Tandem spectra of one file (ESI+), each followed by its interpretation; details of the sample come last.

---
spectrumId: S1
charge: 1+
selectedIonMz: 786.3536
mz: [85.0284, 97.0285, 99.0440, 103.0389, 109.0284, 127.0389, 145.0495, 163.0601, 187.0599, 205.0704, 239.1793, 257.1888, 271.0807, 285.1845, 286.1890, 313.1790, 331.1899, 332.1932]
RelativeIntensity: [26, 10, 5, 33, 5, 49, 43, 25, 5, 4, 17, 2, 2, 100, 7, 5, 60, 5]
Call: Main product ions: 331.1899 C20H27O4+, 285.1845 C19H25O2+. Tentative composition C37H56NO17+. (p = 0.65). Eluted at 4.8 min.

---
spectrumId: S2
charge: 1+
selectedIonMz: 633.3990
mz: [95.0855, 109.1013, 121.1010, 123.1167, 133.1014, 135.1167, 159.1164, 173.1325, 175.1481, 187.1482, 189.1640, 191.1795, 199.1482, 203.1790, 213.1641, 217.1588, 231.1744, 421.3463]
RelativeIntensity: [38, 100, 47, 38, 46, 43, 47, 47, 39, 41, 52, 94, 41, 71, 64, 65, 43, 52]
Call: Fragment formulas: 421.3463 C30H45O+, 217.1588 C15H21O+, 213.1641 C16H21+, 203.1790 C15H23+, 191.1795 C14H23+, 109.1013 C8H13+. Likely formula C36H56O9 ([M+H]+, ion C36H57O9+). (p = 0.78). Eluted at 4.9 min.

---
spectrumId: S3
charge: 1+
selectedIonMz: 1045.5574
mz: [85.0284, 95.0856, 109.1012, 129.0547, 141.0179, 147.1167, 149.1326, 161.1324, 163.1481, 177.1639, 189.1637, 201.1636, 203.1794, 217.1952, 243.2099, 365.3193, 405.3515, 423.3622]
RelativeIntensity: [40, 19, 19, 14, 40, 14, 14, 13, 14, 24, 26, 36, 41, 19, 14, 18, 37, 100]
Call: Fragments: 423.3622 C30H47O+, 203.1794 C15H23+, 141.0179 C6H5O4+, 85.0284 C4H5O2+. Likely formula C52H84O21 ([M+H]+, ion C52H85O21+). (p = 0.88). Eluted at 5.2 min.

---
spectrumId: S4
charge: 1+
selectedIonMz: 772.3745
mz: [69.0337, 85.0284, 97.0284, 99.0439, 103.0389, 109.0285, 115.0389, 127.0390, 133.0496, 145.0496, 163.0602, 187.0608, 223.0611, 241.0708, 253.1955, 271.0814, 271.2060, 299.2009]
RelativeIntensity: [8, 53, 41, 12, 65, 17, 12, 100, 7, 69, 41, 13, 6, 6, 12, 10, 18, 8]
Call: Peaks explained: 163.0602 C6H11O5+, 145.0496 C6H9O4+, 127.0390 C6H7O3+, 103.0389 C4H7O3+, 97.0284 C5H5O2+, 85.0284 C4H5O2+. Tentative composition C37H58NO16+. (p = 0.80). Eluted at 5.3 min.

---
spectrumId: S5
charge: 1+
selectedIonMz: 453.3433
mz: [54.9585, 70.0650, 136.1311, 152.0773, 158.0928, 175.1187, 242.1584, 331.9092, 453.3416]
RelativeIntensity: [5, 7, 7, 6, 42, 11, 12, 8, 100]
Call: Fragment formulas: 175.1187 C6H15N4O2+, 158.0928 C6H12N3O2+. Tentative composition C24H45N4O4+. (p = 0.71). Eluted at 5.5 min.

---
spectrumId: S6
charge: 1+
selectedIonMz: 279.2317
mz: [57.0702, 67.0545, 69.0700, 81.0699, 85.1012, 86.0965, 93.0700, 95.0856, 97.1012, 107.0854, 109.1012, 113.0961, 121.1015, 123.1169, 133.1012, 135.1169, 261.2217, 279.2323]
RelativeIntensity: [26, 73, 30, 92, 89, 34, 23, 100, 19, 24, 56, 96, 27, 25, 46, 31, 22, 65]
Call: Mass differences fit H2O to 261.2217. Fragments with one fitting formula: 133.1012 C10H13+, 113.0961 C7H13O+, 109.1012 C8H13+, 95.0856 C7H11+, 86.0965 C5H12N+, 85.1012 C6H13+, 81.0699 C6H9+, 67.0545 C5H7+. Possible markers: 86.0965 (leucine or isoleucine immonium). Eluted at 5.8 min.

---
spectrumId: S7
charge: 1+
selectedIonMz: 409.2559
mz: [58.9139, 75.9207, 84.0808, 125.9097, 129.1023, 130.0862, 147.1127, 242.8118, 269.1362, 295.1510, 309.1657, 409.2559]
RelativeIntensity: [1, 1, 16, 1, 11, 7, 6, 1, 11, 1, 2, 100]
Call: Fragments with one fitting formula: 147.1127 C6H15N2O2+, 130.0862 C6H12NO2+, 129.1023 C6H13N2O+, 84.0808 C5H10N+. Possible markers: 84.0808 (lysine or pipecolate immonium). Ranked ion formulas (unconfirmed): C19H33N6O4+ (78% of fragment height). Eluted at 6.0 min.

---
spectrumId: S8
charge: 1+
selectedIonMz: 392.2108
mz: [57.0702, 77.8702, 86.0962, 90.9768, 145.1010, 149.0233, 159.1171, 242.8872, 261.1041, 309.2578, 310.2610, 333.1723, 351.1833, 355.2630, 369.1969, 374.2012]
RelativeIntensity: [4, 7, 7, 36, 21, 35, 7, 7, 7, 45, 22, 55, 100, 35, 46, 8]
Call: Fragments with one fitting formula: 159.1171 C12H15+, 145.1010 C11H13+, 86.0962 C5H12N+. Eluted at 6.2 min.

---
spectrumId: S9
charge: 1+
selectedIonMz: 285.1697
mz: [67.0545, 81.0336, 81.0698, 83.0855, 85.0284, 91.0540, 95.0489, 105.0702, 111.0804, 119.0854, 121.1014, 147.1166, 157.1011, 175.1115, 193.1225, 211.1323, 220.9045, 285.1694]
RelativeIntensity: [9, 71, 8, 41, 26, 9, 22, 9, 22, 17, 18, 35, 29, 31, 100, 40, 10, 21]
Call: Main product ions: 211.1323 C12H19O3+, 193.1225 C12H17O2+, 175.1115 C12H15O+, 147.1166 C11H15+, 83.0855 C6H11+, 81.0336 C5H5O+. Likely formula C15H24O5 ([M+H]+, ion C15H25O5+). (p = 0.72). Eluted at 6.4 min.
Ranked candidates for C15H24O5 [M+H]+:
  O=C(CCCCCCCc1ccco1)OCC(O)CO (in silico) 11%
  CCC=CCC1C(=O)CCC1CC(=O)OCC(O)CO 10%
  something else 79%

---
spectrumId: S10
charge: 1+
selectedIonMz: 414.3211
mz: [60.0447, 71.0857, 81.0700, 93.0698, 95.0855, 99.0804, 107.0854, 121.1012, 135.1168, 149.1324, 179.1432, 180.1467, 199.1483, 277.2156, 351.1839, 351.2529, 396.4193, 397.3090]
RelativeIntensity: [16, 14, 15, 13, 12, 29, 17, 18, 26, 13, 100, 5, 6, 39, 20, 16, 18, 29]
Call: Fragments: 179.1432 C12H19O+, 135.1168 C10H15+, 99.0804 C6H11O+. Likely formula C23H40O5 ([M+NH4]+, ion C23H44NO5+). (p = 0.80). Eluted at 6.8 min.

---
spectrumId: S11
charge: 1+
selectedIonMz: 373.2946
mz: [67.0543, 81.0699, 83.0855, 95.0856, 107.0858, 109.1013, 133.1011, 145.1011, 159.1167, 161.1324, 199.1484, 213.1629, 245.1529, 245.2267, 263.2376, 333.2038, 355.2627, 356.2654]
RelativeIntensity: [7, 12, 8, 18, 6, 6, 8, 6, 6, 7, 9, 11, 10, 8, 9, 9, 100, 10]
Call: The ion is C21H41O5+. This scan alone may not settle the call. Some main peaks are unassigned, so the spectrum may be mixed. Eluted at 6.8 min.

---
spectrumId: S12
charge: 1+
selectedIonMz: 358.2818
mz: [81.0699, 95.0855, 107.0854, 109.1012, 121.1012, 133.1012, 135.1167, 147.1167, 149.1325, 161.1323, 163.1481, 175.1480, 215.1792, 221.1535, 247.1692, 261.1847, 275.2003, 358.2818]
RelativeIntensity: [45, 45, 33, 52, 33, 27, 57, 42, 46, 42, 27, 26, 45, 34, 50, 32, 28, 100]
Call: Likely Deoxycholic acid, CC(CCC(=O)O)C1CCC2C3CCC4CC(O)CCC4(C)C3CC(O)C12C or a close isomer (C24H40O4, [M+H-2H2O]+). Class: Steroids and steroid derivatives. What was isolated is the M+1 isotope of that ion. (p = 0.77). Eluted at 6.9 min.

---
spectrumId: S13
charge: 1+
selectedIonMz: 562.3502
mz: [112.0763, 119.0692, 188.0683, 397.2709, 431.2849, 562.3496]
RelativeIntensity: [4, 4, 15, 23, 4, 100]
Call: Peaks explained: 397.2709 C24H38NaO3+, 188.0683 C9H11NNaO2+, 112.0763 C6H10NO+. Likely Phe-DCA, CC(CCC(=O)NC(Cc1ccccc1)C(=O)O)C1CCC2C3CCC4CC(O)CCC4(C)C3CC(O)C12C or a close isomer (C33H49NO5, [M+Na]+). (p = 0.81). Eluted at 6.9 min.
Ranked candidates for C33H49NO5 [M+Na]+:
  Phe-DCA, CC(CCC(=O)NC(Cc1ccccc1)C(=O)O)C1CCC2C3CCC4CC(O)CCC4(C)C3CC(O)C12C 49%
  Phenylalanine conjugated chenodeoxycholic acid, CC(CCC(=O)NC(Cc1ccccc1)C(=O)O)C1CCC2C3C(O)CC4CC(O)CCC4(C)C3CCC12C 7%
  something else 44%

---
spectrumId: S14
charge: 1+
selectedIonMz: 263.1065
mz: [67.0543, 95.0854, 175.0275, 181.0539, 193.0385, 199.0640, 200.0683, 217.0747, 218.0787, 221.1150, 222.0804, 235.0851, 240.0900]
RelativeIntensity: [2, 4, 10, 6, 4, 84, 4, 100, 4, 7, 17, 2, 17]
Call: Tentative composition C18H15O2+. This spectrum alone may not be enough to confirm it. Some main peaks are unassigned, so the spectrum may be mixed. Eluted at 7.0 min.

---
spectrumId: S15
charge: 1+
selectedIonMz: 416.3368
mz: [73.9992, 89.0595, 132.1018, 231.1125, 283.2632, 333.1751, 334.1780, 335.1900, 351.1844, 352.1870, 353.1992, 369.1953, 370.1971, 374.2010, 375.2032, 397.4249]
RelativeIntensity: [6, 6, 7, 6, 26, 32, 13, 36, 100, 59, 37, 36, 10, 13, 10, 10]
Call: Fragments with one fitting formula: 132.1018 C6H14NO2+, 89.0595 C4H9O2+. Eluted at 7.2 min.

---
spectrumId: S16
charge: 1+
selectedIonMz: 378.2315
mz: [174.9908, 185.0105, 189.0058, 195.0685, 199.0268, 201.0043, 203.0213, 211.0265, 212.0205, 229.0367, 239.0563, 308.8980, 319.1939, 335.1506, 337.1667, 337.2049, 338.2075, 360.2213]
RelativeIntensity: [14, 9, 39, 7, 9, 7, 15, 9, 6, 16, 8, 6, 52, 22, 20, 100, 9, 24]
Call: Mass differences fit H2O to 360.2213. Ranked ion formulas (unconfirmed): C18H36NO5S+ (52% of fragment height). Eluted at 7.4 min.

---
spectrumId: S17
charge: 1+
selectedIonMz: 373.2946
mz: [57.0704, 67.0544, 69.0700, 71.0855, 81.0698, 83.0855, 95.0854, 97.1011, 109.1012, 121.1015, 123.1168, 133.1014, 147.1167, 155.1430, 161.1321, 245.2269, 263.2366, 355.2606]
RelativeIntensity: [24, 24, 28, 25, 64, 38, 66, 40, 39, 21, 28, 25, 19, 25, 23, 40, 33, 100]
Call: Assigned ions: 95.0854 C7H11+, 81.0698 C6H9+. The ion is C21H41O5+. (p = 1.00). Eluted at 7.6 min.

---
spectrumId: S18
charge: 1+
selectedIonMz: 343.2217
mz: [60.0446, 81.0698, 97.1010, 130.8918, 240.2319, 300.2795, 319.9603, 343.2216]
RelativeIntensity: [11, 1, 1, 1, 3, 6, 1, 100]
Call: Fragments with one fitting formula: 97.1010 C7H13+, 81.0698 C6H9+, 60.0446 C2H6NO+. Eluted at 7.9 min.

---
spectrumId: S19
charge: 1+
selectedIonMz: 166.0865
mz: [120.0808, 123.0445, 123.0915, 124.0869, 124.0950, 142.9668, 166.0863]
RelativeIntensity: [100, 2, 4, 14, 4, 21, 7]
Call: Mass differences fit CH2O2 to 120.0808. [M+H]+ of C9H11NO2, probably Phenylalanine, NC(Cc1ccccc1)C(=O)O. Class: Carboxylic acids and derivatives. (p = 0.88). Eluted at 8.5 min.
Ranked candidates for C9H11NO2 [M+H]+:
  Phenylalanine, NC(Cc1ccccc1)C(=O)O 88%
  something else 12%

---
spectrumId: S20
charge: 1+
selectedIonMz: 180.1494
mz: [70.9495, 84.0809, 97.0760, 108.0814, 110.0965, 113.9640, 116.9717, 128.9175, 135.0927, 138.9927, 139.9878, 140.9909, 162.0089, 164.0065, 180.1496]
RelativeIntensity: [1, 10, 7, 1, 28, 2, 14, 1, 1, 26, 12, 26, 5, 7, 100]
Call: Fragments with one fitting formula: 110.0965 C7H12N+, 97.0760 C5H9N2+, 84.0809 C5H10N+. Possible markers: 84.0809 (lysine or pipecolate immonium). Eluted at 11.8 min.

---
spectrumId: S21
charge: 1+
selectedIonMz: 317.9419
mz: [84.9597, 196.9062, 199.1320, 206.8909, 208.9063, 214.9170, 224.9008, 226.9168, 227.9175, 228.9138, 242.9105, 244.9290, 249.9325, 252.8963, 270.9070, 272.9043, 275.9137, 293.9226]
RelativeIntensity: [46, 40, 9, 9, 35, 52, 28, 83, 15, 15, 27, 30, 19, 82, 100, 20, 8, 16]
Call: Likely inorganic or metal-containing ion. (p = 0.80). Eluted at 12.0 min.

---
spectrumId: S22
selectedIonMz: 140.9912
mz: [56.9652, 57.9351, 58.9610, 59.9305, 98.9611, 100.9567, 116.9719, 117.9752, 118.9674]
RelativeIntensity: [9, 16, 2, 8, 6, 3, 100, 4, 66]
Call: Likely inorganic or metal-containing ion. (p = 0.80). Eluted at 12.1 min.

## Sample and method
Organism listed for the study: Mammalia
MS platform: Q Exactive
Material: in vitro digested food
Method: LC-MS/MS, Q Exactive, DDA
Extract: 50% methanol
Project: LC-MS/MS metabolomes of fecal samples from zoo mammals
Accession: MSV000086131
